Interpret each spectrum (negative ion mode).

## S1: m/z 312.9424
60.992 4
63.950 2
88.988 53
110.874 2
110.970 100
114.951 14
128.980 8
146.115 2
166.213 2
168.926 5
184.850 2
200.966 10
Reads as inorganic or metal-containing ion. Elutes at 5.5 min. CE 40.

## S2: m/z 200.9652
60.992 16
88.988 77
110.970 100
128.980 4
Reads as inorganic or metal-containing ion. Elutes at 5.5 min. CE 40.

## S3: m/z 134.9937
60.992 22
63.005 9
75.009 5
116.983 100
Ion formula probably C3H3O6-. Elutes at 5.4 min. CE 40.
Peak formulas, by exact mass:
- 116.983 C3HO5- loss of H2O
- 60.992 CHO3- loss of C2H2O3

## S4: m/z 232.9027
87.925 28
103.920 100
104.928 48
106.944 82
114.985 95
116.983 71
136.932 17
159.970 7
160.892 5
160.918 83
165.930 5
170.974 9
Reads as inorganic or metal-containing ion. Elutes at 5.5 min. CE 40.

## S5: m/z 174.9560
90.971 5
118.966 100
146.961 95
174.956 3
Probably not a sample metabolite as such: calcium adduct ion, CaC3H3O6-. Elutes at 5.5 min. CE 40.

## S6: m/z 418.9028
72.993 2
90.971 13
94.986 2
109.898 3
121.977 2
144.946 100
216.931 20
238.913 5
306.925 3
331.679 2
Reads as inorganic or metal-containing ion. Elutes at 5.4 min. CE 40.

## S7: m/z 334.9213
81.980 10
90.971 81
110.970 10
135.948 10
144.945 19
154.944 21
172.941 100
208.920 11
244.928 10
Reads as inorganic or metal-containing ion. Elutes at 5.4 min. CE 40.

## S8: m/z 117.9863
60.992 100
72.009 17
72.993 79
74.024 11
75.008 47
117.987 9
C3HO5-; most likely C3H2O5 as [M-H]-. No structure assigned. Class: Carboxylic acids and derivatives. The selected precursor is its M+1 isotope peak. Elutes at 5.5 min. CE 40.

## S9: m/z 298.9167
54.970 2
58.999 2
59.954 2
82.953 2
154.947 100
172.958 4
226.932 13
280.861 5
Reads as inorganic or metal-containing ion. Elutes at 5.4 min. CE 40.

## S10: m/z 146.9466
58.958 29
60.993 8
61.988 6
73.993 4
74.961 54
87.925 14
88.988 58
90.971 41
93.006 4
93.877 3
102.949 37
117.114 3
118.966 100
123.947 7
Reads as inorganic or metal-containing ion. The spectrum may be mixed. Elutes at 5.5 min. CE 40.

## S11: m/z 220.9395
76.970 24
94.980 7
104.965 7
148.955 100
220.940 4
Reads as inorganic or metal-containing ion. Elutes at 5.4 min. CE 40.

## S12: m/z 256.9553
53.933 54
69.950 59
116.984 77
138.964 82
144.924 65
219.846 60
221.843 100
Reads as inorganic or metal-containing ion. Elutes at 5.4 min. CE 40.

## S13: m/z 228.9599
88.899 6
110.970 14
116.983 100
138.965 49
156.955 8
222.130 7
Reads as inorganic or metal-containing ion. Elutes at 5.5 min. CE 40.

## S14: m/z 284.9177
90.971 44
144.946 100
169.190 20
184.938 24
Reads as inorganic or metal-containing ion. Elutes at 5.4 min. CE 40.

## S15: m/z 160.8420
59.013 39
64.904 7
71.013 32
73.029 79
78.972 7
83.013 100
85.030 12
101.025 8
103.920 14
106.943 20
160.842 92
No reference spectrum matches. Formula: undetermined. The spectrum may be mixed. Elutes at 5.4 min. CE 40.

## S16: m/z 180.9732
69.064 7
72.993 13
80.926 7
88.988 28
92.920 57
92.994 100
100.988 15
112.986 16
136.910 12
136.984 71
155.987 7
Reads as inorganic or metal-containing ion. Elutes at 5.4 min. CE 40.

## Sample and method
Organism or sample type: Canis lupus familiaris
MS platform: Thermo Q Exactive Orbitrap
Run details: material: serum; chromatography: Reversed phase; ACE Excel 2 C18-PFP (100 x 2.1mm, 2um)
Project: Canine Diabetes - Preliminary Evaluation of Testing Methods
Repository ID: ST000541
